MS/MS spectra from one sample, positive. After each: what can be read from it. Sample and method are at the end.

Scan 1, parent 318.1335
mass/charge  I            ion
163.0991     15           C10H13NO+•
200.1058     8
220.8657     13
220.8882     10
228.1020     17           C14H14NO2+ (C3H6O3 lost)
244.0961     7
272.0918     78           C15H14NO4+ (C2H6O lost)
290.1022     100          C15H16NO5+ (C2H4 lost)
290.1375     11
303.3339     6
318.1334     44           C17H20NO5+ precursor
Call: Likely formula C17H19NO5 ([M+H]+, ion C17H20NO5+). Retention 416 s.

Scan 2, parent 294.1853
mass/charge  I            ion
58.0658      100          C3H8N+
84.0813      33           C5H10N+
91.0547      2
215.0856     3
216.0934     5
217.8145     2
231.1167     7            C18H15+ (C2H9NO lost)
249.1272     7            C18H17O+ (C2H7N lost)
276.1747     48           C20H22N+ (H2O lost)
294.1840     7            C20H24NO+ precursor
Call: [M+H]+ of C20H23NO; a weak lead is E-10-Hydroxyamitriptyline, CN(C)CCC=C1c2ccccc2CC(O)c2ccccc21 or something close to it. Likely class: Dibenzocycloheptenes. Retention 392 s.
Possible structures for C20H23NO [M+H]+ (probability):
E-10-Hydroxyamitriptyline, CN(C)CCC=C1c2ccccc2CC(O)c2ccccc21, p=0.40
CN(C)CCCC1(O)c2ccccc2C=Cc2ccccc21, p=0.07
something else, p=0.53

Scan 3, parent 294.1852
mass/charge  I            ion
58.0658      69           C3H8N+
84.0812      28           C5H10N+
91.0548      6            C7H7+
105.0700     7            C8H9+ (C12H15NO lost)
107.0495     3
115.0545     6            C9H7+ (C11H17NO lost)
117.0703     6            C9H9+ (C11H15NO lost)
121.0648     4
153.0693     5            C12H9+ (C8H15NO lost)
178.0789     2
179.0855     2
191.0856     18           C15H11+ (C5H13NO lost)
193.1015     17           C15H13+ (C5H11NO lost)
203.0863     3
205.1012     17           C16H13+ (C4H11NO lost)
207.0790     3
215.0856     8
216.0934     45           C17H12+•
229.1010     6
231.1167     55           C18H15+ (C2H9NO lost)
233.1322     7            C18H17+ (C2H7NO lost)
249.1275     11           C18H17O+ (C2H7N lost)
276.1746     100          C20H22N+ (H2O lost)
294.1848     30           C20H24NO+ precursor
Call: [M+H]+ of C20H23NO; a weak lead is E-10-Hydroxyamitriptyline, CN(C)CCC=C1c2ccccc2CC(O)c2ccccc21 or something close to it. Likely class: Dibenzocycloheptenes. Retention 347 s.
Possible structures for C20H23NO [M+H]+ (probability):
E-10-Hydroxyamitriptyline, CN(C)CCC=C1c2ccccc2CC(O)c2ccccc21, p=0.38
CN(C)CCCC1(O)c2ccccc2C=Cc2ccccc21, p=0.07
something else, p=0.55

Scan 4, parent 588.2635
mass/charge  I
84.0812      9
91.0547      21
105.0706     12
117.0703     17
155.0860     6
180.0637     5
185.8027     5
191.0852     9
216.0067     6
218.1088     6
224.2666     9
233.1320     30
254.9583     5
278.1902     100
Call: Low-mass fragments fit 155.0860 C12H11+, 117.0703 C9H9+, 91.0547 C7H7+, 84.0812 C5H10N+. Possible markers: 91.0547 (benzyl or tropylium). No formula scored well. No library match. Retention 422 s.

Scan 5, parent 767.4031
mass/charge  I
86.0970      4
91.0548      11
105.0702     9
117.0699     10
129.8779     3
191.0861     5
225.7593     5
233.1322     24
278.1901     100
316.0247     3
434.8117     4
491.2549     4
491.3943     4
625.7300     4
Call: Low-mass fragments fit 117.0699 C9H9+, 105.0702 C8H9+, 91.0548 C7H7+. No formula scored well. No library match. Retention 427 s.

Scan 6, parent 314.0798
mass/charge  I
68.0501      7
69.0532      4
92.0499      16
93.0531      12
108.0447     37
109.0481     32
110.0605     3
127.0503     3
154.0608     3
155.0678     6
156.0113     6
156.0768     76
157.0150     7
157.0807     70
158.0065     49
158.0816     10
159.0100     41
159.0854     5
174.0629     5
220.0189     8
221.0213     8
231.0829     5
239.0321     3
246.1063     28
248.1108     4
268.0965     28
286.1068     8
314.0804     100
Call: Low-mass fragments fit 156.0768 C6H10N3O2+, 108.0447 C6H6NO+, 92.0499 C6H6N+. No formula scored well. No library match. Retention 419 s.

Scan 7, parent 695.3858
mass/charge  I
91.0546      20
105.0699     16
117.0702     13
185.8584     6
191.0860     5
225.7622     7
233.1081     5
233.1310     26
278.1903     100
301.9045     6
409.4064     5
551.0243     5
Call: Low-mass fragments fit 117.0702 C9H9+, 105.0699 C8H9+, 91.0546 C7H7+. Possible markers: 91.0546 (benzyl or tropylium). No formula scored well. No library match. Retention 428 s.

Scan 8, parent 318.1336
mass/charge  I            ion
73.9762      5
101.9667     5
130.9075     5
163.0987     18           C10H13NO+•
200.1076     9            C13H14NO+ (C4H6O4 lost)
225.7770     8
228.1020     8            C14H14NO2+ (C3H6O3 lost)
244.0977     9            C14H14NO3+ (C3H6O2 lost)
272.0917     78           C15H14NO4+ (C2H6O lost)
290.1020     100          C15H16NO5+ (C2H4 lost)
318.1337     39           C17H20NO5+ precursor
Call: Likely formula C17H19NO5 ([M+H]+, ion C17H20NO5+). Retention 362 s.

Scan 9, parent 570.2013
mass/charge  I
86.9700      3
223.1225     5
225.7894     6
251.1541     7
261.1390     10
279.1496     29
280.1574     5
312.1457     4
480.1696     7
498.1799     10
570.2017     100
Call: No formula scored well. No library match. Retention 356 s.

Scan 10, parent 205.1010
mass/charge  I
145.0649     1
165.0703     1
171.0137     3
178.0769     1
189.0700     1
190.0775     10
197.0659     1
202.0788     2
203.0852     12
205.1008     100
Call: The ion is C16H13+. Retention 423 s.

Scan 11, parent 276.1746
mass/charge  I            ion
58.0658      100          C3H8N+
60.9428      3
84.0813      63           C5H10N+ (C15H12 lost)
106.9661     3
111.9657     3
123.8692     3
135.1024     3
158.1842     4
162.9618     3
185.1197     4
205.1013     4            C16H13+ (C4H9N lost)
216.0932     11           C17H12+•
225.7688     4
231.1160     10
276.1746     67           C20H22N+ precursor
Call: Tentatively cyclobenzaprine, CN(C)CCC=C1c2ccccc2C=Cc2ccccc21 (C20H21N, [M+H]+). Retention 388 s.
Possible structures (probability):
cyclobenzaprine, CN(C)CCC=C1c2ccccc2C=Cc2ccccc21 as [M+H]+, p=0.54
E-10-Hydroxyamitriptyline, CN(C)CCC=C1c2ccccc2CC(O)c2ccccc21 as [M+H-H2O]+, p=0.12
something else, p=0.34

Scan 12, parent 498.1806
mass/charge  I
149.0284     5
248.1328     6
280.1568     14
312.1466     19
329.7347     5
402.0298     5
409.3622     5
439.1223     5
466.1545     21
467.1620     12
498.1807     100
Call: Neutral losses: CH4O to 466.1545. No formula scored well. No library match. Retention 354 s.

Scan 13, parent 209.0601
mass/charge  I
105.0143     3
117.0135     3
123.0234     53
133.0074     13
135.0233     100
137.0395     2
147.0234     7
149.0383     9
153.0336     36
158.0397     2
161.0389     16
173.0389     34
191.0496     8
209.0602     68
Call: Neutral losses: 2 H2O to 173.0389. Candidate ion formulas, none certain: C14H9O2+, score 0.86. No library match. Retention 395 s.

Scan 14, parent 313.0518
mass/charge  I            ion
64.9056      3
81.0452      3
95.0606      6            C5H7N2+
102.0110     4
109.9026     3
112.9784     3
122.0710     8            C6H8N3+ (C6H6ClNO2S lost)
124.0872     47           C6H10N3+ (C6H4ClNO2S lost)
126.0105     11           C6H5ClN+ (C6H9N3O2S lost)
142.0054     32           C6H5ClNO+ (C6H9N3OS lost)
189.9723     24           C6H5ClNO2S+ (C6H9N3 lost)
204.0436     100
211.0970     7
220.9878     6
257.2265     3
303.3276     3
313.0519     50           C12H14ClN4O2S+ precursor
Call: The ion is C12H14ClN4O2S+. Retention 389 s.

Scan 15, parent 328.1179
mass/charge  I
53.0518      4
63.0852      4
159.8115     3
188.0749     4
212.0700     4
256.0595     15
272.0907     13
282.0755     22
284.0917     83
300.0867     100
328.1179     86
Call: Neutral losses: C2H4 to 300.0867, C2H6O to 282.0755. No formula scored well. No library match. Retention 403 s.

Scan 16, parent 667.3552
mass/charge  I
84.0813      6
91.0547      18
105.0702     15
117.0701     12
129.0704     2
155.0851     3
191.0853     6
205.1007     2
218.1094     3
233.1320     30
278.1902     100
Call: Low-mass fragments fit 117.0701 C9H9+, 105.0702 C8H9+, 91.0547 C7H7+, 84.0813 C5H10N+. Possible markers: 91.0547 (benzyl or tropylium). No formula scored well. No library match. Retention 426 s.

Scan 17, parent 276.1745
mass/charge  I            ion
58.0658      44           C3H8N+
73.0766      3
84.0813      42           C5H10N+ (C15H12 lost)
115.0548     7            C9H7+ (C11H15N lost)
117.0698     4            C9H9+ (C11H13N lost)
153.0697     6            C12H9+ (C8H13N lost)
158.8646     3
191.0856     22           C15H11+ (C5H11N lost)
205.1012     27           C16H13+ (C4H9N lost)
215.0851     21
216.0934     58           C17H12+•
225.7757     4
229.1010     7
231.1165     55           C18H15+ (C2H7N lost)
276.1746     100          C20H22N+ precursor
Call: Likely cyclobenzaprine, CN(C)CCC=C1c2ccccc2C=Cc2ccccc21 or a close isomer (C20H21N, [M+H]+). Likely class: Dibenzocycloheptenes. Retention 417 s.
Possible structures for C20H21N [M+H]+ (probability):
cyclobenzaprine, CN(C)CCC=C1c2ccccc2C=Cc2ccccc21, p=0.38
something else, p=0.62

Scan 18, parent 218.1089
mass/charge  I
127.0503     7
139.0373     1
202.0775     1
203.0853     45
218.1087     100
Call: Candidate ion formulas, none certain: C12H13FN3+, score 0.38. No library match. Retention 425 s.

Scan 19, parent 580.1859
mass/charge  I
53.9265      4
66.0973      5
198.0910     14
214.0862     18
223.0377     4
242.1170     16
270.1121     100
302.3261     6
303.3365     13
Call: No formula scored well. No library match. Retention 375 s.

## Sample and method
Instrument: Q Exactive HF
Preparation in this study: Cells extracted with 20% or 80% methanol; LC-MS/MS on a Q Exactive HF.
This injection: run type: pooled QC
Dataset: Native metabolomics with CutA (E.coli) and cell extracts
